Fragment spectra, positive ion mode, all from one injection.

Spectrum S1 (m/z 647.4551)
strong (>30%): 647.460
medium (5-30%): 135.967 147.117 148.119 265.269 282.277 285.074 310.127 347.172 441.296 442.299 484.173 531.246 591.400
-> Best ion formula, uncertain: C42H64O3P+. This scan alone may not settle the call. It comes off at 10.2 min.

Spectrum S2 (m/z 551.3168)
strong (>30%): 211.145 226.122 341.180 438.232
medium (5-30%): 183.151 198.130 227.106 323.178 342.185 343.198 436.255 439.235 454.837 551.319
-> C26H43N6O7+; most likely C26H42N6O7 as [M+H]+. No structure assigned. Likely class: Polypeptides. It comes off at 2.5 min.
Peaks:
551.319 precursor
436.255 C21H34N5O5+
343.198 C15H27N4O5+
341.180 C10H25N6O7+
227.106 C11H11N6+
211.145 C11H19N2O2+
183.151 C10H19N2O+
Candidates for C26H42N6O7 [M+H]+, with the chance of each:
CCC(C)C(N)C(=O)N1CCCC1C(=O)N1CCCC1C(=O)NC(CCC(N)=O)C(=O)N1CCCC1C(=O)O (in silico) (8%)
CC(C)CC(N)C(=O)N1CCCC1C(=O)N1CCCC1C(=O)NC(CCC(N)=O)C(=O)N1CCCC1C(=O)O (in silico) (4%)
something else (88%)

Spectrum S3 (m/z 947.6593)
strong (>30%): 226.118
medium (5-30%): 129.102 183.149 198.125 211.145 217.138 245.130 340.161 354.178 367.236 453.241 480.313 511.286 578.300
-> No confident match or formula. It comes off at 5.5 min.

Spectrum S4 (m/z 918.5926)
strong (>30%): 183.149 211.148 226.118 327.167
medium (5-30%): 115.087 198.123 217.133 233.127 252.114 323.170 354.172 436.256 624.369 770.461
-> Small ions: 115.087 C5H11N2O+. It comes off at 5.5 min.

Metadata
Species: Homo sapiens
Acquired on: maXis
Method: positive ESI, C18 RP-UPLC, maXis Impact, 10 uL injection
Material: breast milk
Extract: methanol-water (4:1)
Clinical group: healthy
Repository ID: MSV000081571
